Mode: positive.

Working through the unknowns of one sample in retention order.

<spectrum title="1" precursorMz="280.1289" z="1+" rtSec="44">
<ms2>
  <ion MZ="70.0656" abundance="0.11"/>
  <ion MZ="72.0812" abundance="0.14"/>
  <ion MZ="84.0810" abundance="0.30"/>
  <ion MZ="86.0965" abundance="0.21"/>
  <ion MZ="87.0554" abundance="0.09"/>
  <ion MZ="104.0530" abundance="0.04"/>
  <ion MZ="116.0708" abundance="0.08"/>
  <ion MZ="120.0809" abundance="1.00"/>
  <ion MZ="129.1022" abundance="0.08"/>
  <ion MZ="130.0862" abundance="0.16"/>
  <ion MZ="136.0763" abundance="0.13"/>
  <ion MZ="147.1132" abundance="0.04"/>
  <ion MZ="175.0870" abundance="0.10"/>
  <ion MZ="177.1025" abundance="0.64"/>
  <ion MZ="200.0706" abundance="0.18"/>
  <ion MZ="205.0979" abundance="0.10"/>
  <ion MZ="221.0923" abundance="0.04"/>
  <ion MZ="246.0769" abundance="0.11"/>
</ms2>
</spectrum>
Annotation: Tentatively asparaginyl-phenylalanine, NC(=O)CC(N)C(=O)NC(Cc1ccccc1)C(=O)O or a related isomer (C13H17N3O4, [M+H]+).
Candidates for C13H17N3O4 [M+H]+, with the chance of each: 68% asparaginyl-phenylalanine, NC(=O)CC(N)C(=O)NC(Cc1ccccc1)C(=O)O | 32% other
Assigned peaks: m/z 221.0923 C11H13N2O3+ loss of C2H5NO | m/z 205.0979 C11H13N2O2+ loss of C2H5NO2 | m/z 200.0706 C12H10NO2+ loss of CH8N2O2 | m/z 177.1025 C10H13N2O+ | m/z 175.0870 C10H11N2O+ | m/z 136.0763 C8H10NO+ | m/z 130.0862 C6H12NO2+ | m/z 129.1022 C6H13N2O+ | m/z 120.0809 C8H10N+ | m/z 116.0708 C5H10NO2+ | m/z 87.0554 C3H7N2O+ | m/z 86.0965 C5H12N+ | m/z 84.0810 C5H10N+ | m/z 72.0812 C4H10N+ | m/z 70.0656 C4H8N+

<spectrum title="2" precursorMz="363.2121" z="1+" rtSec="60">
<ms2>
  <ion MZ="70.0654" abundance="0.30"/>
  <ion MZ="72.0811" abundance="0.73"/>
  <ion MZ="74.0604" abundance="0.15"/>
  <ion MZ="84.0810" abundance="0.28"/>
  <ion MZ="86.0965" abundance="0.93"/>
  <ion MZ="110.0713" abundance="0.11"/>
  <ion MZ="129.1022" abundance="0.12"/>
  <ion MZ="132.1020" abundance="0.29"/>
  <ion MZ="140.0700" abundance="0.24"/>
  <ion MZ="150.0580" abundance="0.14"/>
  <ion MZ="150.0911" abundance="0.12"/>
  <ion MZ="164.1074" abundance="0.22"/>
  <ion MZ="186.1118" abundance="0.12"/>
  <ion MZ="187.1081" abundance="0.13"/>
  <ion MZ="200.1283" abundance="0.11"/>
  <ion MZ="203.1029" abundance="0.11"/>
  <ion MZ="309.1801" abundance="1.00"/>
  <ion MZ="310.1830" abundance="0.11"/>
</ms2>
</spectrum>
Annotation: Ion C16H31N2O7+, likely [M+H]+ of C16H30N2O7; structure open.
Assigned peaks: m/z 309.1801 C16H25N2O4+ loss of 3 H2O | m/z 203.1029 C8H15N2O4+ | m/z 200.1283 C10H18NO3+ | m/z 187.1081 C8H15N2O3+ | m/z 186.1118 C9H16NO3+ | m/z 164.1074 C10H14NO+ | m/z 150.0911 C9H12NO+ | m/z 140.0700 C7H10NO2+ | m/z 132.1020 C6H14NO2+ | m/z 129.1022 C6H13N2O+ | m/z 86.0965 C5H12N+ | m/z 84.0810 C5H10N+ | m/z 74.0604 C3H8NO+ | m/z 72.0811 C4H10N+ | m/z 70.0654 C4H8N+

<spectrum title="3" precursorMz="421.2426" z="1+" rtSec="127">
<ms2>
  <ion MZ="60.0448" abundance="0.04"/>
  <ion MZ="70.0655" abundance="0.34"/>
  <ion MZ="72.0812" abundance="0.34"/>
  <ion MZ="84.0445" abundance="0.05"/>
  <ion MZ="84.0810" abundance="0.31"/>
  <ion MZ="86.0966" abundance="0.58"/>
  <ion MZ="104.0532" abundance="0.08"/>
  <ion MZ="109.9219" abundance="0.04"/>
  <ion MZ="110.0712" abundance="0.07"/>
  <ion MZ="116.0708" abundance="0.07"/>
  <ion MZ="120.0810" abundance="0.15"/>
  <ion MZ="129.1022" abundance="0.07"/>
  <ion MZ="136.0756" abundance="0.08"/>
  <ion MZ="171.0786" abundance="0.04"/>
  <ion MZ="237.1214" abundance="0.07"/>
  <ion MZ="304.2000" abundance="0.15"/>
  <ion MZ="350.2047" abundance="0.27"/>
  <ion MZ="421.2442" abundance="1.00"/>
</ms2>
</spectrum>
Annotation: Ion C19H34N4NaO5+, likely [M+Na]+ of C19H34N4O5; structure open. This ion alone may not settle the call.
Assigned peaks: m/z 421.2442 C19H34N4NaO5+ (precursor) | m/z 350.2047 C16H29N3NaO4+ loss of C3H5NO | m/z 304.2000 C15H27N3NaO2+ | m/z 237.1214 C10H18N2NaO3+ | m/z 171.0786 C10H12NaO+ | m/z 136.0756 C8H10NO+ | m/z 129.1022 C6H13N2O+ | m/z 120.0810 C8H10N+ | m/z 116.0708 C5H10NO2+ | m/z 110.0712 C5H8N3+ | m/z 86.0966 C5H12N+ | m/z 84.0810 C5H10N+ | m/z 84.0445 C4H6NO+ | m/z 72.0812 C4H10N+ | m/z 70.0655 C4H8N+ | m/z 60.0448 C2H6NO+

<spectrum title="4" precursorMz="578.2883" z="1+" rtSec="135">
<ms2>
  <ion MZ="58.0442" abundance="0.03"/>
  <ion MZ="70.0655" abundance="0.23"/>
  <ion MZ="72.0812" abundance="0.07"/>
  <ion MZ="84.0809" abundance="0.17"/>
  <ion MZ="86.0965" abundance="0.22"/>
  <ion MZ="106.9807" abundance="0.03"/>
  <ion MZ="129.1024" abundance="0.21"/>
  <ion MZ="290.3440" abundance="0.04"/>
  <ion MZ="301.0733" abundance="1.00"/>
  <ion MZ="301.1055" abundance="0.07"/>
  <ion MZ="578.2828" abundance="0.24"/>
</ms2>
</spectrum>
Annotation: Ion C24H41N7NaO8+, likely [M+Na]+ of C24H41N7O8; structure open. This ion alone may not settle the call.
Assigned peaks: m/z 129.1024 C6H13N2O+ | m/z 86.0965 C5H12N+ | m/z 84.0809 C5H10N+ | m/z 72.0812 C4H10N+ | m/z 70.0655 C4H8N+

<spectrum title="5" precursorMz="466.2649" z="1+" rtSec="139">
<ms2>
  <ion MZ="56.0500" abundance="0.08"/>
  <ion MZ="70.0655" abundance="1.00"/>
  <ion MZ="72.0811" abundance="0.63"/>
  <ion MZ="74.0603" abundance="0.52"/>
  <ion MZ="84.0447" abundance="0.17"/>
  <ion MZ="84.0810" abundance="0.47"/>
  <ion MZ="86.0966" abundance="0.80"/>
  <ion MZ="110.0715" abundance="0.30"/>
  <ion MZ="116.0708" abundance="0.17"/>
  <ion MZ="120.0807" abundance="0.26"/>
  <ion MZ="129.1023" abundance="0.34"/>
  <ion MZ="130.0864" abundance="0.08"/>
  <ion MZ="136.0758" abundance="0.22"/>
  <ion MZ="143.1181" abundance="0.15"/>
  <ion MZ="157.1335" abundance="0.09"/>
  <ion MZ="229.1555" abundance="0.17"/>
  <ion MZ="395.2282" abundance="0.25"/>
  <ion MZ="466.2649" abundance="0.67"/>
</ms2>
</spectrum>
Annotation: Tentative composition C21H40NO10+. A better scan would help confirm this.
Assigned peaks: m/z 466.2649 C21H40NO10+ (precursor) | m/z 395.2282 C18H35O9+ loss of C3H5NO

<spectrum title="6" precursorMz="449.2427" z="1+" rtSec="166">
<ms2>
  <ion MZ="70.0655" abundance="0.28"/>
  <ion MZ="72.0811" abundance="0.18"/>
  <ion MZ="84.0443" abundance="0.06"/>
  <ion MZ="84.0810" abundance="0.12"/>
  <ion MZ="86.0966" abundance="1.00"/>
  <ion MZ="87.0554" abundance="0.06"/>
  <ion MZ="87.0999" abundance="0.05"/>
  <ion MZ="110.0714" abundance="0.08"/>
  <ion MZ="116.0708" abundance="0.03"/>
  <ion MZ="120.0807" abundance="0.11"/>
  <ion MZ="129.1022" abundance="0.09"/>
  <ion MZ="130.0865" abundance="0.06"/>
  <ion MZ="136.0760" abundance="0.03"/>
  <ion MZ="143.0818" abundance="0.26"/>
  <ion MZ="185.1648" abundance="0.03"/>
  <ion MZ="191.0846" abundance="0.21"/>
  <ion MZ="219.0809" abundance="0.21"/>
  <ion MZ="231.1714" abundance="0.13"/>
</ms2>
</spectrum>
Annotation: Tentative composition C19H37N4O6S+. A better scan would help confirm this.
Candidates for C19H36N4O6S [M+H]+, with the chance of each: 13% CCC(C)C(NC(=O)C(NC(=O)C(N)CO)C(C)C)C(=O)NC(CCSC)C(=O)O | 9% CSCCC(NC(=O)C(CC(C)C)NC(=O)C(NC(=O)C(N)CO)C(C)C)C(=O)O (in silico) | 78% other
Assigned peaks: m/z 231.1714 C11H23N2O3+ | m/z 191.0846 C7H15N2O2S+ | m/z 143.0818 C6H11N2O2+ | m/z 130.0865 C6H12NO2+ | m/z 129.1022 C6H13N2O+ | m/z 120.0807 C8H10N+ | m/z 110.0714 C5H8N3+ | m/z 87.0554 C3H7N2O+ | m/z 86.0966 C5H12N+ | m/z 84.0810 C5H10N+ | m/z 84.0443 C4H6NO+ | m/z 72.0811 C4H10N+ | m/z 70.0655 C4H8N+

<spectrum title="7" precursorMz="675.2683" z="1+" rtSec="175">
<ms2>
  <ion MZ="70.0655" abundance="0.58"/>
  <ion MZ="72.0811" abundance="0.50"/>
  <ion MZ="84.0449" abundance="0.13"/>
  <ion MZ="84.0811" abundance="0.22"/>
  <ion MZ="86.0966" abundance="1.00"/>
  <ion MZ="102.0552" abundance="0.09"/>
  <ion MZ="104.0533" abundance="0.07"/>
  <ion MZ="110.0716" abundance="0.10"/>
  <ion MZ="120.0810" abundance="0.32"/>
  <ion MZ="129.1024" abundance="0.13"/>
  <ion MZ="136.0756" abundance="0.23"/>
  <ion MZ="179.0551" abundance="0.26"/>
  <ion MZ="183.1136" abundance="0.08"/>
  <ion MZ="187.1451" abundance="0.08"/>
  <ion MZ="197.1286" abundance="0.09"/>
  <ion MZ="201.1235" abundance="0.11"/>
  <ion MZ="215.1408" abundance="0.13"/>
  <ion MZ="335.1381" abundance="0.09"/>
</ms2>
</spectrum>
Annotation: Low-mass fragments fit 136.0756 C8H10NO+, 129.1024 C6H13N2O+, 120.0810 C8H10N+, 102.0552 C4H8NO2+, 86.0966 C5H12N+, 84.0811 C5H10N+, 84.0449 C4H6NO+, 72.0811 C4H10N+, 70.0655 C4H8N+. Ranked ion formulas (unconfirmed): C38H40N2NaO8+ 0.09.

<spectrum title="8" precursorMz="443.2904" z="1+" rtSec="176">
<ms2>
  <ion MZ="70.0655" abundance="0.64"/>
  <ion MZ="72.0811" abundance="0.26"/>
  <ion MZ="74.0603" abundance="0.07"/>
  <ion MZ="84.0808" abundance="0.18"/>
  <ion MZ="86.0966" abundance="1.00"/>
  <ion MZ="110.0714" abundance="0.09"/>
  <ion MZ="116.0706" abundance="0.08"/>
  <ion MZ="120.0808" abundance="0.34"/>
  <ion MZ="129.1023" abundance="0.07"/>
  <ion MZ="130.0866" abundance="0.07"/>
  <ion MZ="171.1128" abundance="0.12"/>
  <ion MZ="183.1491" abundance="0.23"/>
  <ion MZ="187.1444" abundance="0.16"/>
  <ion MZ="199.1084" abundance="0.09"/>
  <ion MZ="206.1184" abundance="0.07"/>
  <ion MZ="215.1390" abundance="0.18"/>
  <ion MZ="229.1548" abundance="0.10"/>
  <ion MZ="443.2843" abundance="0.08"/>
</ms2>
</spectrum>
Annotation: Ranked ion formulas (unconfirmed): C26H39N2O4+ 0.70. If right, neutral C26H38N2O4, [M+H]+. Under C26H39N2O4+: main product ions: 229.1548 C11H21N2O3+, 215.1390 C10H19N2O3+, 206.1184 C12H16NO2+, 199.1084 C9H15N2O3+, 187.1444 C9H19N2O2+, 183.1491 C10H19N2O+, 171.1128 C8H15N2O2+, 130.0866 C6H12NO2+, 129.1023 C6H13N2O+, 120.0808 C8H10N+, 116.0706 C5H10NO2+, 86.0966 C5H12N+, 84.0808 C5H10N+, 74.0603 C3H8NO+, 72.0811 C4H10N+, 70.0655 C4H8N+.

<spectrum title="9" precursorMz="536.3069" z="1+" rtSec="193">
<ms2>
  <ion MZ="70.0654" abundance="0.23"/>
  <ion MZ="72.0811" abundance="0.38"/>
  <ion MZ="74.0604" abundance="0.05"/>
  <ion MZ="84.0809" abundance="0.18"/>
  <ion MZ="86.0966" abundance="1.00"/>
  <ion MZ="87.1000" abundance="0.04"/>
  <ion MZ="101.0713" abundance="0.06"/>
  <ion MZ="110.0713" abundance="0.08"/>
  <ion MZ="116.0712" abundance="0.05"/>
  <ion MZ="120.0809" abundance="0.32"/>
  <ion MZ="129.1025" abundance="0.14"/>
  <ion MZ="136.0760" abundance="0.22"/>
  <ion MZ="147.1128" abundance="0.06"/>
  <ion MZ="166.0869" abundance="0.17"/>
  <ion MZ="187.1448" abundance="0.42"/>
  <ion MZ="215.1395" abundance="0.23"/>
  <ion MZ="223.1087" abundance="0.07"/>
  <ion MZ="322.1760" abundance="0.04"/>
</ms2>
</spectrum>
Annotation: Ion C26H42N5O7+, likely [M+H]+ of C26H41N5O7; structure open.
Assigned peaks: m/z 322.1760 C16H24N3O4+ | m/z 223.1087 C11H15N2O3+ | m/z 215.1395 C10H19N2O3+ | m/z 187.1448 C9H19N2O2+ | m/z 166.0869 C9H12NO2+ | m/z 147.1128 C6H15N2O2+ | m/z 136.0760 C8H10NO+ | m/z 129.1025 C6H13N2O+ | m/z 120.0809 C8H10N+ | m/z 116.0712 C5H10NO2+ | m/z 110.0713 C5H8N3+ | m/z 101.0713 C4H9N2O+ | m/z 86.0966 C5H12N+ | m/z 84.0809 C5H10N+ | m/z 74.0604 C3H8NO+ | m/z 72.0811 C4H10N+ | m/z 70.0654 C4H8N+

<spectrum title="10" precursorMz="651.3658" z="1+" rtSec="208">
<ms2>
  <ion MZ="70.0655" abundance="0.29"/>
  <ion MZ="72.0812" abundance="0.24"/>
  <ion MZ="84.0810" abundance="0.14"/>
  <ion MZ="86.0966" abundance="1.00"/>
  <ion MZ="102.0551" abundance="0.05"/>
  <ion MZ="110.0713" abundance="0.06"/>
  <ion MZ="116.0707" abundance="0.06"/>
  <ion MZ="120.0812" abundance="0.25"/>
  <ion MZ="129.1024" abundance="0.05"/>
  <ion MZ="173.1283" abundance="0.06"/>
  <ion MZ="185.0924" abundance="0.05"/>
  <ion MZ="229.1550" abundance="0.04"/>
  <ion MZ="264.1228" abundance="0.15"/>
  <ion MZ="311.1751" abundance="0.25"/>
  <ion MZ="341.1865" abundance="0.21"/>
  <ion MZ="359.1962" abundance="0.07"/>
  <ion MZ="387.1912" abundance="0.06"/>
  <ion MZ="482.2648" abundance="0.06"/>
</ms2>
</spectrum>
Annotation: Low-mass fragments fit 129.1024 C6H13N2O+, 120.0812 C8H10N+, 116.0707 C5H10NO2+, 110.0713 C5H8N3+, 102.0551 C4H8NO2+, 86.0966 C5H12N+, 84.0810 C5H10N+, 72.0812 C4H10N+, 70.0655 C4H8N+.

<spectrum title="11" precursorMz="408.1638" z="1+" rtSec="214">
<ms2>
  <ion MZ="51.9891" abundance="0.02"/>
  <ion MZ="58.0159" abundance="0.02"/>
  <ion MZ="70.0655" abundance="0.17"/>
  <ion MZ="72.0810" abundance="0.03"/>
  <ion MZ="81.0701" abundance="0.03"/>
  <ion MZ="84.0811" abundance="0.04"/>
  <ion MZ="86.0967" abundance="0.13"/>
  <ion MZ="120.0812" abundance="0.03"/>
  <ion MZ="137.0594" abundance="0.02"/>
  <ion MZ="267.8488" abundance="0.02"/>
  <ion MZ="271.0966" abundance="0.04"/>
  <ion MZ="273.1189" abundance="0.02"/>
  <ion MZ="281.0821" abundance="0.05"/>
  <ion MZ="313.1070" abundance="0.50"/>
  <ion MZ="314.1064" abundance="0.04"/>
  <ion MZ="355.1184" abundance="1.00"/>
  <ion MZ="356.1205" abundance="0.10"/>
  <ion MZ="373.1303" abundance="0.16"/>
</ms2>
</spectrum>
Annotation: Ion C20H26NO8+, likely [M+NH4]+ of C20H22O8; structure open.
Candidates for C20H22O8 [M+NH4]+, with the chance of each: 43% COc1cc(CCC(=O)O)cc(-c2cc(CCC(=O)O)cc(OC)c2O)c1O | 5% COc1ccc(-c2c(C(=O)O)cc(OC)c(OC)c2OC)c(CCC(=O)O)c1 | 52% other
Assigned peaks: m/z 373.1303 C20H21O7+ loss of H2O + NH3 | m/z 355.1184 C20H19O6+ loss of 2 H2O + NH3 | m/z 313.1070 C18H17O5+ loss of C2H9NO3 | m/z 281.0821 C17H13O4+

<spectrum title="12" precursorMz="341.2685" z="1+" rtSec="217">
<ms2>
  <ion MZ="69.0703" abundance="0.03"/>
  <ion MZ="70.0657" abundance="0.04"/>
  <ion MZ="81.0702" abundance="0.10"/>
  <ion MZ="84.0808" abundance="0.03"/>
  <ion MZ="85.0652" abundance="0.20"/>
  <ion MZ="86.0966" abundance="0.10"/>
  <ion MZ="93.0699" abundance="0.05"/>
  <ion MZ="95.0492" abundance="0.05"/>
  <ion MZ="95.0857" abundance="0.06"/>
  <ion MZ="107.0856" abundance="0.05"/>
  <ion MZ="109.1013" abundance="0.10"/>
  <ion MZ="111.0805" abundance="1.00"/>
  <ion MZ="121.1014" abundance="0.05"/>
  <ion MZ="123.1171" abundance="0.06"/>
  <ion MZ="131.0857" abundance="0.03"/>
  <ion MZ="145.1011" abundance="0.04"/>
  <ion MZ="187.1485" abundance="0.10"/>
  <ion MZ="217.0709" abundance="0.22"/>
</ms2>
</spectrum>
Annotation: Low-mass fragments fit 123.1171 C9H15+, 121.1014 C9H13+, 111.0805 C7H11O+, 109.1013 C8H13+, 95.0857 C7H11+, 86.0966 C5H12N+, 85.0652 C5H9O+, 81.0702 C6H9+.

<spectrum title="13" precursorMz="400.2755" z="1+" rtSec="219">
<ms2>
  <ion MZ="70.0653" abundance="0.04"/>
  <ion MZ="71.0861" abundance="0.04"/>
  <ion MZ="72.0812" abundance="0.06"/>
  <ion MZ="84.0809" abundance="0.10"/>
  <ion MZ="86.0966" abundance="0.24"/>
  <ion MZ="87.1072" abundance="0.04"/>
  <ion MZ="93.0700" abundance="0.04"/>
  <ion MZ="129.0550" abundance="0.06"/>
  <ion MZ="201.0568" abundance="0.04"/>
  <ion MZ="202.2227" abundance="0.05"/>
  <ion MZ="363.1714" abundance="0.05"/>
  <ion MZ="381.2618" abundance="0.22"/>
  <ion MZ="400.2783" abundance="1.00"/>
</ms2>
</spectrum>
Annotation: Low-mass fragments fit 129.0550 C6H9O3+, 93.0700 C7H9+, 86.0966 C5H12N+, 84.0809 C5H10N+, 72.0812 C4H10N+, 71.0861 C5H11+, 70.0653 C4H8N+.

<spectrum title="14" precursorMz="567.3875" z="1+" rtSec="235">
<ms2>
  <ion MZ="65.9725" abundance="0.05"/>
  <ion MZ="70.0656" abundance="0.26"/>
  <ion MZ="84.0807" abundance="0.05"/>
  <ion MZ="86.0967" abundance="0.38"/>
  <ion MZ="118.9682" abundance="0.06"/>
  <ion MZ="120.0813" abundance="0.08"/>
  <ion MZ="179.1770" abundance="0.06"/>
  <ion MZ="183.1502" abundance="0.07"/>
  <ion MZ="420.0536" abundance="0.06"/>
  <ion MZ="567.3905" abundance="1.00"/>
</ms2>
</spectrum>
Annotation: Low-mass fragments fit 120.0813 C8H10N+, 86.0967 C5H12N+, 84.0807 C5H10N+, 70.0656 C4H8N+.

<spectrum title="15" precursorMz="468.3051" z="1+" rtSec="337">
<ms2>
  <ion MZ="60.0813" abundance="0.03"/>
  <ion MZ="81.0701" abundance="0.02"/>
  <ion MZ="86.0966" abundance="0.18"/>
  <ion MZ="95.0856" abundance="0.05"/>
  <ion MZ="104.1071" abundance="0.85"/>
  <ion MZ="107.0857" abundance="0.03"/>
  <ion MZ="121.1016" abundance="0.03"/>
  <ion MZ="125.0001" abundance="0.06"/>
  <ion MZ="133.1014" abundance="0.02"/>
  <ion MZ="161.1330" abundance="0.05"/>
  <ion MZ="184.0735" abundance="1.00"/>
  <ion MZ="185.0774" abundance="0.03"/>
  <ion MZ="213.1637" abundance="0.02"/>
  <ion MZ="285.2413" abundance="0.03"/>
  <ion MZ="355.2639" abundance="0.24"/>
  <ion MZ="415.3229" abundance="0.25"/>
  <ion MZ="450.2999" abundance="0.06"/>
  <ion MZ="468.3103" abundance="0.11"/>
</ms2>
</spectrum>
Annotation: Low-mass fragments fit 161.1330 C12H17+, 104.1071 C5H14NO+, 95.0856 C7H11+, 86.0966 C5H12N+.
